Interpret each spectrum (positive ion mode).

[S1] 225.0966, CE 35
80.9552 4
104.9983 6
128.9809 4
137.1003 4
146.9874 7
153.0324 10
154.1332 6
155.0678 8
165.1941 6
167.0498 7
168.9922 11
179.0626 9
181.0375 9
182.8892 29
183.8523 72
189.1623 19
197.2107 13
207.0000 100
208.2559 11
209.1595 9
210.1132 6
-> Best ion formula, uncertain: C8H17O7+. This ion alone may not settle the call. Some main peaks are unassigned, so the spectrum may be mixed. Elutes at 5346 s.

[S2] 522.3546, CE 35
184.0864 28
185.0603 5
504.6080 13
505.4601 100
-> Best ion formula, uncertain: C26H53NO7P+. This scan alone may not settle the call. Some main peaks are unassigned, so the spectrum may be mixed. Elutes at 5359 s.

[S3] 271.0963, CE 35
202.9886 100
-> Ion formula C16H15O4+; adduct and structure open. This scan alone may not settle the call. Some main peaks are unassigned, so the spectrum may be mixed. Elutes at 5360 s.

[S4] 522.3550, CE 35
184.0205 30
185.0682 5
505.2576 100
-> Best ion formula, uncertain: C26H53NO7P+. This scan alone may not settle the call. Some main peaks are unassigned, so the spectrum may be mixed. Elutes at 5363 s.

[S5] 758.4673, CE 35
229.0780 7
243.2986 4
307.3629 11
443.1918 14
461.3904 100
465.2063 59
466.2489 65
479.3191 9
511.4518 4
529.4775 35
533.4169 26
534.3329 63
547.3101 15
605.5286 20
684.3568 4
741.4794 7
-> Tentative formulas, best first: C43H70NO6P2+ (83% of fragment height). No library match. Elutes at 5370 s.

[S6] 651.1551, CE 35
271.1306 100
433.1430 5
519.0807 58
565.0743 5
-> Ion formula C29H31O17+; adduct and structure open. This scan alone may not settle the call. Elutes at 5374 s.

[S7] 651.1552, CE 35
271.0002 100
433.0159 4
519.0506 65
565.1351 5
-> Ion formula C29H31O17+; adduct and structure open. This scan alone may not settle the call. Elutes at 5379 s.

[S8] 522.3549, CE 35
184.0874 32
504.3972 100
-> Ion formula C26H53NO7P+; adduct and structure open. This scan alone may not settle the call. Some main peaks are unassigned, so the spectrum may be mixed. Elutes at 5392 s.

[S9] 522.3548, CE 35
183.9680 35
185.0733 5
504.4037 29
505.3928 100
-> Ion formula C26H53NO7P+; adduct and structure open. This scan alone may not settle the call. Some main peaks are unassigned, so the spectrum may be mixed. Elutes at 5394 s.

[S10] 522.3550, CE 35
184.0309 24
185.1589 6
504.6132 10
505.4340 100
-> Ion formula C26H53NO7P+; adduct and structure open. This scan alone may not settle the call. Some main peaks are unassigned, so the spectrum may be mixed. Elutes at 5396 s.

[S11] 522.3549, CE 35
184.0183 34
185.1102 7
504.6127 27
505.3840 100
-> Ion formula C26H53NO7P+; adduct and structure open. This scan alone may not settle the call. Some main peaks are unassigned, so the spectrum may be mixed. Elutes at 5399 s.

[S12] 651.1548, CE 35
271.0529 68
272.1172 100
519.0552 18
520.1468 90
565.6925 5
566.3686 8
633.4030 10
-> Ion formula C29H31O17+; adduct and structure open. This scan alone may not settle the call. Elutes at 5400 s.

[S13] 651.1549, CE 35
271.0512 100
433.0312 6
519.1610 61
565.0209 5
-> Ion formula C29H31O17+; adduct and structure open. This scan alone may not settle the call. Some main peaks are unassigned, so the spectrum may be mixed. Elutes at 5410 s.

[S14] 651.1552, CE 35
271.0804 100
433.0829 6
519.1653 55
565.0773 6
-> Ion formula C29H31O17+; adduct and structure open. This scan alone may not settle the call. (p = 0.98). Elutes at 5414 s.
Peak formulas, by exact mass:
- 433.0829 C13H21O16+
- 271.0804 C12H15O7+

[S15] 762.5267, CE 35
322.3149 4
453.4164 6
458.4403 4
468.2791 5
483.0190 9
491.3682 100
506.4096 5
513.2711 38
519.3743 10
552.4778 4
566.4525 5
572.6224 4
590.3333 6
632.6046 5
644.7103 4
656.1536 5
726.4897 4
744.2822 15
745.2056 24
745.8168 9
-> Best ion formula, uncertain: C40H77NO10P+. Elutes at 5418 s.

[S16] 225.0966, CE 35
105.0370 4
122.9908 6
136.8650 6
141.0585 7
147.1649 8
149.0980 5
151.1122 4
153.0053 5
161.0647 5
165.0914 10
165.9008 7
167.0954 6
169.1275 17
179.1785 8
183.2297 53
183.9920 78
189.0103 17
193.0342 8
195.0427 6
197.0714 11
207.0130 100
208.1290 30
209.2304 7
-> Best ion formula, uncertain: C8H17O7+. This ion alone may not settle the call. Some main peaks are unassigned, so the spectrum may be mixed. Elutes at 5421 s.

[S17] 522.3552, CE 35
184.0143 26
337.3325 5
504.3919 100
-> Ion formula C26H53NO7P+; adduct and structure open. This scan alone may not settle the call. Some main peaks are unassigned, so the spectrum may be mixed. Elutes at 5426 s.

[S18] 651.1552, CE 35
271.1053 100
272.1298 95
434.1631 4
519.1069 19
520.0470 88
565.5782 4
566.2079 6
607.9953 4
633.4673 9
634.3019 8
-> Tentative formulas, best first: C37H26F3N2O4S+ (61% of fragment height). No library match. Elutes at 5428 s.

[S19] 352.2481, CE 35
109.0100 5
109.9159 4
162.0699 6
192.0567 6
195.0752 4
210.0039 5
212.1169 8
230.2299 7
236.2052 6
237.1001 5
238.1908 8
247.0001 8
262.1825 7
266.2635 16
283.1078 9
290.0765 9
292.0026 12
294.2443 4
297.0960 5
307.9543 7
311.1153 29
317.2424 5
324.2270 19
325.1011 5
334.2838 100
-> Best ion formula, uncertain: C20H34NO4+. This scan alone may not settle the call. Some main peaks are unassigned, so the spectrum may be mixed. Elutes at 5430 s.

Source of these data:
Listed for the study as a whole: Petroselinum crispum, blank sample
MS platform: LTQ-FT (Thermo Fisher Scientific)
Run details: cultivar: Paramount; tissue: shoot; organism: Petroselinum crispum; treatment: greenhouse grown, 34S labeled
Study: LC-MS analysis of parsley
